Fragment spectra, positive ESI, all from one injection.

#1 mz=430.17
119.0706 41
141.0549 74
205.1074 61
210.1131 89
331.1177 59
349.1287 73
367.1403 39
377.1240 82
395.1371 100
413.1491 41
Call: By mass alone: 141.0549 C7H9O3+, 119.0706 C5H11O3+. Formula: undetermined. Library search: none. Observed at 206 s.

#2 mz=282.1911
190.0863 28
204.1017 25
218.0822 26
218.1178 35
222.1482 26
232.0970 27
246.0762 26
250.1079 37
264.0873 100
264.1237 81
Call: Formula: undetermined. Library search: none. Observed at 205 s.

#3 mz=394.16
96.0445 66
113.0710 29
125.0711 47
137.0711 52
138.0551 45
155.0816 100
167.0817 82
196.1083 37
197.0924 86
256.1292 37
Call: By mass alone: 167.0817 C8H11N2O2+, 155.0816 C7H11N2O2+, 138.0551 C7H8NO2+, 137.0711 C7H9N2O+, 125.0711 C6H9N2O+, 113.0710 C5H9N2O+, 96.0445 C5H6NO+. Formula: undetermined. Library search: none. Observed at 201 s.

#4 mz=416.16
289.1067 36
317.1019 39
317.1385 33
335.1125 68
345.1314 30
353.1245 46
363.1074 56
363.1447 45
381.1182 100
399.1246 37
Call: Formula: undetermined. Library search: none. Observed at 207 s.

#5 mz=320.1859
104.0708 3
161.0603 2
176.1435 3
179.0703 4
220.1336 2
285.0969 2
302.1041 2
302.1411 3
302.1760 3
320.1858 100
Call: By mass alone: 104.0708 C4H10NO2+. Formula: undetermined. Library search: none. Observed at 201 s.

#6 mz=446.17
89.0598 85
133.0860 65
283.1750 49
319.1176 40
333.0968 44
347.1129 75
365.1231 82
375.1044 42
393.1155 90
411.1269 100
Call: By mass alone: 133.0860 C6H13O3+, 89.0598 C4H9O2+. Often a marker: 133.0860 (polyethylene glycol unit), 89.0598 (polyethylene glycol unit); isomers are possible. Formula: undetermined. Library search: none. Observed at 208 s.

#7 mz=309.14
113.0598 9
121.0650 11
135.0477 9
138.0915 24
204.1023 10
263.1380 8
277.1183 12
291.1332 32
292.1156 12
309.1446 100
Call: Reads as metal adduct ion. Confidence 0.55. Observed at 203 s.

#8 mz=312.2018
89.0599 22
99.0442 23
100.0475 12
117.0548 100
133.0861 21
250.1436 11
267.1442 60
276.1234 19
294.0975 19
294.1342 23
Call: By mass alone: 133.0861 C6H13O3+, 99.0442 C5H7O2+, 89.0599 C4H9O2+. Often a marker: 133.0861 (polyethylene glycol unit), 89.0599 (polyethylene glycol unit); isomers are possible. Formula: undetermined. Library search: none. Observed at 201 s.

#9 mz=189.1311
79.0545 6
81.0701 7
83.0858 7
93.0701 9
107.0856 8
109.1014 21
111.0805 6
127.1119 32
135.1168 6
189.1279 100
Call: By mass alone: 127.1119 C8H15O+, 83.0858 C6H11+. Formula: undetermined. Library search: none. Observed at 204 s.

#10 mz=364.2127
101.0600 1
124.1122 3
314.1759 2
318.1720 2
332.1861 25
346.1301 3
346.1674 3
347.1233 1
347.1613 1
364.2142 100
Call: By mass alone: 124.1122 C8H14N+, 101.0600 C5H9O2+. Formula: undetermined. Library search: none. Observed at 208 s.

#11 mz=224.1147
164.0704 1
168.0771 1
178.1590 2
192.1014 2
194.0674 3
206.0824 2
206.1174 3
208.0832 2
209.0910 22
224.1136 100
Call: By mass alone: 168.0771 C7H10N3O2+. Formula: undetermined. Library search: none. Observed at 203 s.

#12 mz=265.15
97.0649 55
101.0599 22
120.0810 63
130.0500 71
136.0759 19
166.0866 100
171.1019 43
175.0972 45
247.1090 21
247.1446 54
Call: By mass alone: 130.0500 C5H8NO3+, 120.0810 C8H10N+. Often a marker: 120.0810 (phenylalanine immonium); isomers are possible. Formula: undetermined. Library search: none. Observed at 202 s.

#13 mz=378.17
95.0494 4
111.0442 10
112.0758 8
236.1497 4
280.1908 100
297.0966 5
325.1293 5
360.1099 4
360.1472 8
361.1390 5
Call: By mass alone: 112.0758 C6H10NO+, 111.0442 C6H7O2+. Formula: undetermined. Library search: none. Observed at 207 s.

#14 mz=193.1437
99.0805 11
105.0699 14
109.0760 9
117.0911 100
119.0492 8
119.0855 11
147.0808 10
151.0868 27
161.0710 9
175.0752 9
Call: By mass alone: 117.0911 C6H13O2+, 109.0760 C6H9N2+. Formula: undetermined. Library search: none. Observed at 205 s.

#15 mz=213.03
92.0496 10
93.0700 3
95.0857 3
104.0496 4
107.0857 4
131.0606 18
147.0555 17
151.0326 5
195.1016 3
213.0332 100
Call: By mass alone: 93.0700 C7H9+. Formula: undetermined. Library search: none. Observed at 206 s.

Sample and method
Source given for the study: environmental samples
MS platform: Q Exactive
Study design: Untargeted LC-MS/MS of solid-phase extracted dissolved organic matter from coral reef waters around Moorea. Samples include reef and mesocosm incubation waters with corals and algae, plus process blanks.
Setting: coral reef, Moorea
Material: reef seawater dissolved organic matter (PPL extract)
Extract: solid-phase extraction (PPL)
Data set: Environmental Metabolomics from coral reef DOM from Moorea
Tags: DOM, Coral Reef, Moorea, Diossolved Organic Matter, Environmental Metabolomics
